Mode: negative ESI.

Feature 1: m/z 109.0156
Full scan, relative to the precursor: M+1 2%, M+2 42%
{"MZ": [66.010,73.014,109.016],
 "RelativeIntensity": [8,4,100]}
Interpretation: Ion C3HN4O-, likely [M-H]- of C3H2N4O; structure open. A better scan would help confirm this. Retention time: 7.9 min. CE 40.

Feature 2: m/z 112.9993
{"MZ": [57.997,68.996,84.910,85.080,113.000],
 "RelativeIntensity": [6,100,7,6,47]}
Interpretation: Ion C3HN2O3-, likely [M-H]- of C3H2N2O3; structure open. Much of the strong signal is not assigned to this ion. The spectrum may be mixed. Retention time: 8.0 min. CE 40.

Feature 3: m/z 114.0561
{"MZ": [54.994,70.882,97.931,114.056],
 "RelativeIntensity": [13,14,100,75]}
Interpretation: Ion formula probably C5H8NO2-. Much of the strong signal is not assigned to this ion. Retention time: 8.0 min. CE 40.

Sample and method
Instrument: Thermo Orbitrap Exploris 120
Run type: pooled QC
Sample: chromatography: HILIC; Atlantis Premier BEH Z-HILIC Column (2.1 × 100 mm, 1.7 μm); material: Colon
Dataset: Metabolic Flux Analysis of Glycolysis and the Pentose Phosphate Pathway Using U-¹³C-Glucose Stable Isotope Tracing in WT type and TIGAR-knockout HIEC-6 cells
